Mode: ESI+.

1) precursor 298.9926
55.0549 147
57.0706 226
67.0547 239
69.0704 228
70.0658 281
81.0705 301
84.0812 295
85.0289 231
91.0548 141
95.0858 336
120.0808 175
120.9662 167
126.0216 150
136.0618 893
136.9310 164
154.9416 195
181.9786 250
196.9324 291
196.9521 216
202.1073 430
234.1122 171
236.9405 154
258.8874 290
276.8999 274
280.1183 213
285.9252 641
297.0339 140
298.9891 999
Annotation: By mass alone: 95.0858 C7H11+, 91.0548 C7H7+, 85.0289 C4H5O2+, 84.0812 C5H10N+, 81.0705 C6H9+, 70.0658 C4H8N+, 69.0704 C5H9+, 67.0547 C5H7+, 57.0706 C4H9+, 55.0549 C4H7+. Retention 40 s.

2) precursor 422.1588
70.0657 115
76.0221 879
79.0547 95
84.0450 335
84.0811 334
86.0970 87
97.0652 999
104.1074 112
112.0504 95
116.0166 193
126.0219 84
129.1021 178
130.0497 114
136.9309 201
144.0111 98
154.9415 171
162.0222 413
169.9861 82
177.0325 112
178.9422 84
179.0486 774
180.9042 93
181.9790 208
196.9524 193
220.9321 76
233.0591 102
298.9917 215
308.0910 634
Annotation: C16H28N3O8S+; most likely C16H27N3O8S as [M+H]+. No structure assigned. Retention 40 s.
Possible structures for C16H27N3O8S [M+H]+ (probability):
  CCC(O)C(CC=O)SCC(NC(=O)CCC(N)C(=O)O)C(=O)NCC(=O)O (in silico): 0.13
  none of these: 0.87
Peaks:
  m/z 70.0657 C4H8N+
  m/z 76.0221 C2H6NS+
  m/z 79.0547 C6H7+
  m/z 84.0450 C4H6NO+
  m/z 84.0811 C5H10N+
  m/z 86.0970 C5H12N+
  m/z 97.0652 C6H9O+
  m/z 104.1074 C5H14NO+
  m/z 112.0504 C4H6N3O+
  m/z 116.0166 C4H6NOS+
  m/z 126.0219 C2H8NO3S+
  m/z 129.1021 C6H13N2O+
  m/z 130.0497 C5H8NO3+
  m/z 144.0111 C5H6NO2S+
  m/z 162.0222 C5H8NO3S+
  m/z 179.0486 C5H11N2O3S+
  m/z 233.0591 C8H13N2O4S+
  m/z 308.0910 C10H18N3O6S+

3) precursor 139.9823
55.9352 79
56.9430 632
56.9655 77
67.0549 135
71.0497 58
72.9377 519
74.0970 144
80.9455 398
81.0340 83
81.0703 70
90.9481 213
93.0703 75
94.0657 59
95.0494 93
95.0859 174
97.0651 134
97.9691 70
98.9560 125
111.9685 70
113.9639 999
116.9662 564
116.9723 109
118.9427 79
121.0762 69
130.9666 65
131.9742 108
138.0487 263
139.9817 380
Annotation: Likely inorganic or metal-containing ion. Retention 40 s.

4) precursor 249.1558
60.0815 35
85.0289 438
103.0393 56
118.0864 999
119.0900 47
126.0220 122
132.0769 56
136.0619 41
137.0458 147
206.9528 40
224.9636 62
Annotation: By mass alone: 118.0864 C5H12NO2+. Retention 41 s.

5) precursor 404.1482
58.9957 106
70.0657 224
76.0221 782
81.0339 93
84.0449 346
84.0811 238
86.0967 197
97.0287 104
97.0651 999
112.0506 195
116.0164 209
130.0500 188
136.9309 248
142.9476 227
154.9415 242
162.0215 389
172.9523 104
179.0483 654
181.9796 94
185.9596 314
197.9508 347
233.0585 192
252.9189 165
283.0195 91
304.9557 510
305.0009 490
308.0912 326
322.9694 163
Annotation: Ion formula probably C16H26N3O7S+. Retention 41 s.
Peaks:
  m/z 58.9957 C2H3S+
  m/z 70.0657 C4H8N+
  m/z 76.0221 C2H6NS+
  m/z 81.0339 C5H5O+
  m/z 84.0449 C4H6NO+
  m/z 84.0811 C5H10N+
  m/z 86.0967 C5H12N+
  m/z 97.0287 C5H5O2+
  m/z 97.0651 C6H9O+
  m/z 112.0506 C4H6N3O+
  m/z 116.0164 C4H6NOS+
  m/z 130.0500 C5H8NO3+
  m/z 233.0585 C8H13N2O4S+
  m/z 308.0912 C10H18N3O6S+ (loss of C6H8O)

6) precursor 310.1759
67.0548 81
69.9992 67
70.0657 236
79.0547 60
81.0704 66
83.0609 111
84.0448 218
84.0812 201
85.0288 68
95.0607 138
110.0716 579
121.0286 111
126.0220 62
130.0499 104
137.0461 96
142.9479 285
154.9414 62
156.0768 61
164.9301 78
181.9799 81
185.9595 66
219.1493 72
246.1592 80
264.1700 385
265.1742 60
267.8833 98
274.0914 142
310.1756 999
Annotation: Ion formula probably C15H24N3O4+. This scan alone may not settle the call. Retention 42 s.
Peaks:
  m/z 67.0548 C5H7+
  m/z 70.0657 C4H8N+
  m/z 79.0547 C6H7+
  m/z 81.0704 C6H9+
  m/z 83.0609 C4H7N2+
  m/z 84.0448 C4H6NO+
  m/z 84.0812 C5H10N+
  m/z 85.0288 C4H5O2+
  m/z 95.0607 C5H7N2+
  m/z 110.0716 C5H8N3+
  m/z 121.0286 C7H5O2+
  m/z 130.0499 C5H8NO3+
  m/z 156.0768 C6H10N3O2+
  m/z 219.1493 C13H19N2O+ (loss of C2H5NO3)
  m/z 264.1700 C14H22N3O2+ (loss of CH2O2)
  m/z 310.1756 precursor

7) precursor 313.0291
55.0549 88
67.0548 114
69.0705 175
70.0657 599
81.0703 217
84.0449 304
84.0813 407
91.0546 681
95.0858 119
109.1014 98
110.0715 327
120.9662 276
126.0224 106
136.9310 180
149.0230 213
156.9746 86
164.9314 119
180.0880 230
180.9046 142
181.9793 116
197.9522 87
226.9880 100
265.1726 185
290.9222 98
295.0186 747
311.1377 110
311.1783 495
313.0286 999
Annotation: Mass differences fit H2O to 295.0186. By mass alone: 110.0715 C5H8N3+, 109.1014 C8H13+, 95.0858 C7H11+, 91.0546 C7H7+, 84.0813 C5H10N+, 84.0449 C4H6NO+, 81.0703 C6H9+, 70.0657 C4H8N+, 69.0705 C5H9+, 67.0548 C5H7+, 55.0549 C4H7+. Candidate ion formulas, none certain: C11H14BrN4O2+, score 0.12. Retention 42 s.

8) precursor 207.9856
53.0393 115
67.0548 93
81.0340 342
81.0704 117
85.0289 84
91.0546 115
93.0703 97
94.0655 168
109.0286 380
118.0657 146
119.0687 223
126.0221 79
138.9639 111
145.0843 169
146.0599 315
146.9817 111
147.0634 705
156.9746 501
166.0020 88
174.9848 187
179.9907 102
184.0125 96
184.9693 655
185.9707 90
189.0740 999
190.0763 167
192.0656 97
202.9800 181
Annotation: Likely inorganic or metal-containing ion. This scan alone may not settle the call. Retention 42 s.

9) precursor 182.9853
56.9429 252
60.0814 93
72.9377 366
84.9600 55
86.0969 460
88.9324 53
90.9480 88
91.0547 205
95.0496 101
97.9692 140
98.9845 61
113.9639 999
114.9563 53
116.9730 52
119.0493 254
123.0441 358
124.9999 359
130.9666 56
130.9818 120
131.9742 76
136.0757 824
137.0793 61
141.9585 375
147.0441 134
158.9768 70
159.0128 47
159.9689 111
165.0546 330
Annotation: Reads as iron adduct ion (FeC5H7N2O2+). Retention 43 s.

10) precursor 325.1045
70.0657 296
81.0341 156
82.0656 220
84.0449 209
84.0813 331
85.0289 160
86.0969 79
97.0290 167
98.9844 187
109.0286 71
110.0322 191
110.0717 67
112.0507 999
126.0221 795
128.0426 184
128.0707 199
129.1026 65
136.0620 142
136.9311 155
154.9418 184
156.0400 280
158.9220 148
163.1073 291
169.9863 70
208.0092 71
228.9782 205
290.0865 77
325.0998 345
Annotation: By mass alone: 163.1073 C6H15N2O3+, 112.0507 C4H6N3O+, 97.0290 C5H5O2+, 86.0969 C5H12N+, 85.0289 C4H5O2+, 84.0813 C5H10N+, 84.0449 C4H6NO+, 82.0656 C5H8N+, 81.0341 C5H5O+, 70.0657 C4H8N+. Retention 43 s.

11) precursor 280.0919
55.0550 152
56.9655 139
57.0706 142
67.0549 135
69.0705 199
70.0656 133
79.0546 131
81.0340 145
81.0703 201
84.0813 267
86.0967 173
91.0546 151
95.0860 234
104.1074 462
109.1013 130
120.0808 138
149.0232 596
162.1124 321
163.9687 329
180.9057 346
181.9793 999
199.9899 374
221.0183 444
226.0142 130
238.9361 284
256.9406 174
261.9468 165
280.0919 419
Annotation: Composition C8H20NNaO6P+; not identified further. This ion alone may not settle the call. Retention 43 s.
Peaks:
  m/z 55.0550 C4H7+
  m/z 57.0706 C4H9+
  m/z 67.0549 C5H7+
  m/z 69.0705 C5H9+
  m/z 70.0656 C4H8N+
  m/z 79.0546 C6H7+
  m/z 81.0340 C5H5O+
  m/z 81.0703 C6H9+
  m/z 84.0813 C5H10N+
  m/z 86.0967 C5H12N+
  m/z 91.0546 C7H7+
  m/z 95.0860 C7H11+
  m/z 104.1074 C5H14NO+
  m/z 109.1013 C8H13+
  m/z 120.0808 C8H10N+
  m/z 162.1124 C7H16NO3+
  m/z 221.0183 C5H11NaO6P+ (loss of C3H9N)
  m/z 280.0919 precursor

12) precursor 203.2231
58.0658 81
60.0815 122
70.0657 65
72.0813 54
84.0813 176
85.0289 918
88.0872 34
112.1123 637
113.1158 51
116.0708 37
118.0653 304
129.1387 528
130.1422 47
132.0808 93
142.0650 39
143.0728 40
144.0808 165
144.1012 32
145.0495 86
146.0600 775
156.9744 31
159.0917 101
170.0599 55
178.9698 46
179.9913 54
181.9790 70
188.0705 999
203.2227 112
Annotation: Composition C10H27N4+; not identified further. Some main peaks are unassigned, so the spectrum may be mixed. Retention 45 s.

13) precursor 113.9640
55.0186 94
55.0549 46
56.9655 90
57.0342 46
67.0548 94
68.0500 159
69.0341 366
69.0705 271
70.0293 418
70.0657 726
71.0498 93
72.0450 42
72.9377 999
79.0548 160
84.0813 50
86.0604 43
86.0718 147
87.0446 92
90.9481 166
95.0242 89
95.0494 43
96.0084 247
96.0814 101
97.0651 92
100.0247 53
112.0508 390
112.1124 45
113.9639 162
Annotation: Unknown. Retention 45 s.

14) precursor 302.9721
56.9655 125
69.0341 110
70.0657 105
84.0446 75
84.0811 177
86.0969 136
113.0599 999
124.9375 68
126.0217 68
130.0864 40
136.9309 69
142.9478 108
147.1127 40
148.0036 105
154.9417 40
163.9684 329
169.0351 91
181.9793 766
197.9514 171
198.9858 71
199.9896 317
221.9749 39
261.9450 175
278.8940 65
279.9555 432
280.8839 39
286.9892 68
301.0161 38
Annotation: By mass alone: 86.0969 C5H12N+, 84.0811 C5H10N+, 84.0446 C4H6NO+, 70.0657 C4H8N+, 69.0341 C4H5O+. Retention 45 s.

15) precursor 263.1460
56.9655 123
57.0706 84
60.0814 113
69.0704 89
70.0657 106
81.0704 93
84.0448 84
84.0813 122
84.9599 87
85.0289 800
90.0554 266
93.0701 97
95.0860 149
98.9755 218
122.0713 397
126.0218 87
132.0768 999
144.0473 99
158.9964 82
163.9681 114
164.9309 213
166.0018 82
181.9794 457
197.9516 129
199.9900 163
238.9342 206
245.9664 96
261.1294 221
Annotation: Tentatively Creatine, CN(CC(=O)O)C(=N)N (C4H9N3O2, [2M+H]+). This ion alone may not settle the call. Retention 45 s.
Peaks:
  m/z 57.0706 C4H9+
  m/z 60.0814 C3H10N+
  m/z 70.0657 C4H8N+
  m/z 84.0448 C4H6NO+
  m/z 84.0813 C5H10N+
  m/z 85.0289 C4H5O2+
  m/z 90.0554 C3H8NO2+
  m/z 122.0713 C6H8N3+
  m/z 132.0768 C4H10N3O2+

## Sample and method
Organism: Mus musculus
Instrument: Q Exactive
This injection: latitude and longitude as deposited: 35.19 N, 97.44 W; extract: methanol-water (1:1); method: C8 column, positive mode, Q Exactive; material: heart slices
Study: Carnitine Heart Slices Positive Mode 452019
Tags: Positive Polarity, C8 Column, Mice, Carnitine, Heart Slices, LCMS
